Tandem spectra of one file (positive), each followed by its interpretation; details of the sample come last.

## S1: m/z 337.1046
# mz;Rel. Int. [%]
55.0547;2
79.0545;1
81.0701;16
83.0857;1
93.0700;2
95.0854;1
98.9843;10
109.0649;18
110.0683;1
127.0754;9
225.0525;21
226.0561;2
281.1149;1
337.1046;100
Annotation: Ion formula probably C18H18NaO5+. tR 4.0 min.
Peak formulas, by exact mass: 337.1046: C18H18NaO5+ precursor; 281.1149: C16H18NaO3+ (C2O2 lost); 225.0525: C12H10NaO3+; 127.0754: C7H11O2+; 109.0649: C7H9O+; 95.0854: C7H11+; 93.0700: C7H9+; 83.0857: C6H11+; 81.0701: C6H9+; 79.0545: C6H7+; 55.0547: C4H7+

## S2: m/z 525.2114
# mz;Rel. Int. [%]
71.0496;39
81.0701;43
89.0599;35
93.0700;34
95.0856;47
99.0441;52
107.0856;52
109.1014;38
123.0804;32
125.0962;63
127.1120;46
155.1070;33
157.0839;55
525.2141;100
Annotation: Ion C27H34NaO9+, likely [M+Na]+ of C27H34O9; structure open. A better scan would help confirm this. tR 4.0 min.
Peak formulas, by exact mass: 525.2141: C27H34NaO9+ precursor; 157.0839: C6H14NaO3+; 155.1070: C9H15O2+; 127.1120: C8H15O+; 125.0962: C8H13O+; 123.0804: C8H11O+; 109.1014: C8H13+; 107.0856: C8H11+; 99.0441: C5H7O2+; 95.0856: C7H11+; 93.0700: C7H9+; 89.0599: C4H9O2+; 81.0701: C6H9+; 71.0496: C4H7O+

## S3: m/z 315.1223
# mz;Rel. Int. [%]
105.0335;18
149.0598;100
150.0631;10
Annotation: [M+H]+ of C18H18O5, probably Diethylene glycol dibenzoate, O=C(OCCOCCOC(=O)c1ccccc1)c1ccccc1. tR 4.0 min.
Peak formulas, by exact mass: 149.0598: C9H9O2+; 105.0335: C7H5O+ benzoyl
Structure candidates for C18H18O5 [M+H]+, most likely first: Diethylene glycol dibenzoate, O=C(OCCOCCOC(=O)c1ccccc1)c1ccccc1, p=84%; none of these, p=16%

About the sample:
Sample origin: Homo sapiens
Instrument: Q Exactive
Method: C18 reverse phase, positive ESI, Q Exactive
Extract: ethanol-water (9:1)
Material: oral cavity swab
Time: day 2
